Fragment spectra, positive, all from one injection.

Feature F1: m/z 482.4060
57.071;3
60.990;3
71.086;4
82.946;4
89.060;100
90.977;6
97.005;3
97.008;10
103.922;3
107.071;8 = C4H11O3+
133.086;93
149.118;13 = C7H17O3+
149.918;3
153.806;3
158.964;5
164.921;5
177.113;24
195.123;6 = C8H19O5+
197.951;3
218.920;6
227.201;5 = C14H27O2+
239.149;8 = C10H23O6+
260.043;4
283.176;41 = C12H27O7+
337.314;3
441.297;7
448.300;3
Annotation: Likely formula C25H52O7 ([M+NH4]+, ion C25H56NO7+). Likely class: Organooxygen compounds. RT 15.4 min. CE 27.5.
Candidates for C25H52O7 [M+NH4]+, with the chance of each: 0.27 CCCCCCCCCCCCCOCCOCCOCCOCCOCCOCCO | 0.08 CCCCCCCCCCCC(C)OCCOCCOCCOCCOCCOCCO (in silico) | 0.65 not listed

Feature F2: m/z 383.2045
56.895;1
62.983;2
80.949;1
97.007;8
114.123;1
123.042;1 = C5H8NaO2+
124.907;1
132.926;1
165.902;1
176.941;1
181.954;1
246.123;1
267.121;7 = C12H20NaO5+
280.797;1
281.137;3 = C13H22NaO5+
327.142;11 = C14H24NaO7+
335.162;1
368.038;1
383.204;100 = C18H32NaO7+ (precursor)
Annotation: Likely Tributyl citrate, CCCCOC(=O)CC(O)(CC(=O)OCCCC)C(=O)OCCCC (C18H32O7, [M+Na]+). Likely class: Carboxylic acids and derivatives. This scan alone may not settle the call. RT 15.4 min. CE 27.5.
Candidates for C18H32O7 [M+Na]+, with the chance of each: 0.79 Tributyl citrate, CCCCOC(=O)CC(O)(CC(=O)OCCCC)C(=O)OCCCC | 0.06 tris(2-methylpropyl) 2-hydroxypropane-1,2,3-tricarboxylate, CC(C)COC(=O)CC(O)(CC(=O)OCC(C)C)C(=O)OCC(C)C | 0.15 not listed

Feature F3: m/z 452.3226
57.008;4
57.071;11 = C4H9+ (*CCCC)
59.050;4 = C3H7O+
63.957;4
87.045;5 = C4H7O2+
88.065;3
89.060;100 = C4H9O2+
97.006;16
101.097;7 = C6H13O+ (*CCOCCCC)
107.071;21 = C4H11O3+
111.044;5 = C6H7O2+
133.086;62 = C6H13O3+
145.123;60 = C8H17O2+ (*CCOCCOCCCC)
146.110;3
148.880;3
149.024;4
149.118;15 = C7H17O3+
151.097;7 = C6H15O4+
155.071;56 = C8H11O3+
157.086;17 = C8H13O3+
163.133;90 = C8H19O3+ (*OCCOCCOCCCC)
167.128;5
173.081;11 = C8H13O4+
177.112;11 = C8H17O4+
195.124;8 = C8H19O5+
197.191;5 = C13H25O+
200.916;3
217.107;27 = C10H17O5+
239.150;36 = C10H23O6+
248.883;4
255.159;21
257.144;3
261.134;10
273.170;5
317.196;21
375.879;3
Annotation: Likely Bis[2-(2-butoxyethoxy)ethyl] hexandioate, CCCCOCCOCCOC(=O)CCCCC(=O)OCCOCCOCCCC (C22H42O8, [M+NH4]+). RT 15.4 min. CE 27.5.
Candidates for C22H42O8 [M+NH4]+, with the chance of each: 0.71 Bis[2-(2-butoxyethoxy)ethyl] hexandioate, CCCCOCCOCCOC(=O)CCCCC(=O)OCCOCCOCCCC | 0.29 not listed

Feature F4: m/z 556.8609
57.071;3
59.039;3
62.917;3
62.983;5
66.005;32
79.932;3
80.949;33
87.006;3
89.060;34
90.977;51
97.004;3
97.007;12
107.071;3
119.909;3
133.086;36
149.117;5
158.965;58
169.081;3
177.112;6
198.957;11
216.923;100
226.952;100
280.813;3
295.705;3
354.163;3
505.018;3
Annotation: Reads as inorganic or metal-containing ion. RT 15.4 min. CE 27.5.

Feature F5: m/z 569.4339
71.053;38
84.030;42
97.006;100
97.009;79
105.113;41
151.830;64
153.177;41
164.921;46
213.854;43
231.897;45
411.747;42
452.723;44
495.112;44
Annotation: The ion is C35H62KO3+. This ion alone may not settle the call. Much of the strong signal is not assigned to this ion. RT 15.5 min. CE 27.5.

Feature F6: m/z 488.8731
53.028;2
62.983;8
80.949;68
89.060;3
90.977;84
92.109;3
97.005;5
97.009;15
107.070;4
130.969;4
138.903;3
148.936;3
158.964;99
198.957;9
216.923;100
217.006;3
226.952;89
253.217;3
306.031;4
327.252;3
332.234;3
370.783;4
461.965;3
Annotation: Reads as inorganic or metal-containing ion. RT 15.5 min. CE 27.5.

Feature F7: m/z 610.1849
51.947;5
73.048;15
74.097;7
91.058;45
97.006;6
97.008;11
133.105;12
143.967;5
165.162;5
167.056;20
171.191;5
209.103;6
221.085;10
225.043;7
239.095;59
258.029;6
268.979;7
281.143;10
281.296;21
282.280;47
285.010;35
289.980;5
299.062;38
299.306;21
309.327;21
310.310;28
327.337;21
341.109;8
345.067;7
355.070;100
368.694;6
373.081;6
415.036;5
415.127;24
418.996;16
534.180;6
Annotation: Reads as siloxane background ion. This scan alone may not settle the call. RT 15.5 min. CE 27.5.

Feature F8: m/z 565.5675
66.067;3
66.068;11
97.007;5
105.071;2
216.923;2
281.295;24 = C18H37N2+
282.280;100 = C18H36NO+
299.306;28 = C18H39N2O+
309.327;27 = C20H41N2+
310.311;95 = C20H40NO+
327.337;32 = C20H43N2O+
565.566;3 = C36H73N2O2+ (precursor)
Annotation: [M+H]+ of C36H72N2O2; probably N-[2-(hexadecanoylamino)ethyl]octadecanamide, CCCCCCCCCCCCCCCCCC(=O)NCCNC(=O)CCCCCCCCCCCCCCC or a near isomer. Likely class: Fatty Acyls. RT 15.5 min. CE 27.5.
Candidates for C36H72N2O2 [M+H]+, with the chance of each: 0.72 N-[2-(hexadecanoylamino)ethyl]octadecanamide, CCCCCCCCCCCCCCCCCC(=O)NCCNC(=O)CCCCCCCCCCCCCCC | 0.28 not listed

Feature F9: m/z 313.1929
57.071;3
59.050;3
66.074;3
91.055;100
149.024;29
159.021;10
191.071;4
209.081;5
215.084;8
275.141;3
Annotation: Tentative formulas, best first: C17H30O3P+ 0.34. Fragments with one fitting formula: 91.055 C7H7+. The spectrum may be mixed. RT 15.5 min. CE 27.5.

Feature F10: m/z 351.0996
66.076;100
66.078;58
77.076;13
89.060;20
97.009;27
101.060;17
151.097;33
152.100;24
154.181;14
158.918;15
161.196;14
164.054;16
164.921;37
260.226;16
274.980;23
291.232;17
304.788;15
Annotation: The ion is C19H20KO4+. This ion alone may not settle the call. Much of the strong signal is not assigned to this ion. RT 15.5 min. CE 27.5.

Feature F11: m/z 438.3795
57.071;5 = C4H9+
71.086;7 = C5H11+
80.948;13
89.060;83
90.977;12
97.006;12
97.009;6
107.071;6 = C4H11O3+
107.967;7
125.098;3
128.954;4
133.086;100
149.118;13 = C7H17O3+
150.946;3
151.097;10 = C6H15O4+
158.965;3
177.112;14
216.923;7
232.908;3
239.149;70 = C10H23O6+
314.078;3
384.894;3
409.318;3
Annotation: Likely formula C23H48O6 ([M+NH4]+, ion C23H52NO6+). Likely class: Organooxygen compounds. RT 15.6 min. CE 27.5.
Candidates for C23H48O6 [M+NH4]+, with the chance of each: 0.13 2-[2-[2-[2-(2-tridecoxyethoxy)ethoxy]ethoxy]ethoxy]ethanol, CCCCCCCCCCCCCOCCOCCOCCOCCOCCO | 0.08 CCCCCCCCCCCC(C)OCCOCCOCCOCCOCCO (in silico) | 0.03 CCCCCCCC(CCCCC)OCCOCCOCCOCCOCCO | 0.76 not listed

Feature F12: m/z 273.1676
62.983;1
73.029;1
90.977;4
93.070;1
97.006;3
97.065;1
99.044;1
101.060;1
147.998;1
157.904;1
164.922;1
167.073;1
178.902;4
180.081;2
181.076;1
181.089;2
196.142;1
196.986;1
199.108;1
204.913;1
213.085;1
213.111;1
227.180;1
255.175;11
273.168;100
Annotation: The ion is C12H26NaO5+. This ion alone may not settle the call. The spectrum may be mixed. RT 15.6 min. CE 27.5.

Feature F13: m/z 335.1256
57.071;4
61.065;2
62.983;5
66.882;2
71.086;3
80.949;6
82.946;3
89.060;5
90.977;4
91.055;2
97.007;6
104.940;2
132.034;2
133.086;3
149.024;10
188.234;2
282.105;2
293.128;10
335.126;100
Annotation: The ion is C19H20NaO4+. This ion alone may not settle the call. RT 15.6 min. CE 27.5.

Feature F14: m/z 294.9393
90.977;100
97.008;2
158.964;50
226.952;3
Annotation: Reads as inorganic or metal-containing ion. RT 15.6 min. CE 27.5.

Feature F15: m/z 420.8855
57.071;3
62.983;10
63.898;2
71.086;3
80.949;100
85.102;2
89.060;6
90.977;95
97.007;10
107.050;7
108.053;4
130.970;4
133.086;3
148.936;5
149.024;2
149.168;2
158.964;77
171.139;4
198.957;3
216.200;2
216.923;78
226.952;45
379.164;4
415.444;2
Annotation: Reads as inorganic or metal-containing ion. RT 15.6 min. CE 27.5.

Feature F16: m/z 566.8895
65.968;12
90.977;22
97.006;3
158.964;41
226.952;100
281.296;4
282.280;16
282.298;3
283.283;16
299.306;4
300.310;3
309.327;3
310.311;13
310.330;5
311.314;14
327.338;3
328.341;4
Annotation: Probably not a sample metabolite as such: salt cluster ion, C8O8F12Na5+. RT 15.6 min. CE 27.5.

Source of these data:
Organism or sample type: Homo sapiens
MS platform: Thermo Q Exactive Orbitrap
Time: day 0
Extract: ACN phase
Treatment: adipogenic differentiation cocktail
Strain: TERT-hWA
Material: Adipocyte spheroids
Method: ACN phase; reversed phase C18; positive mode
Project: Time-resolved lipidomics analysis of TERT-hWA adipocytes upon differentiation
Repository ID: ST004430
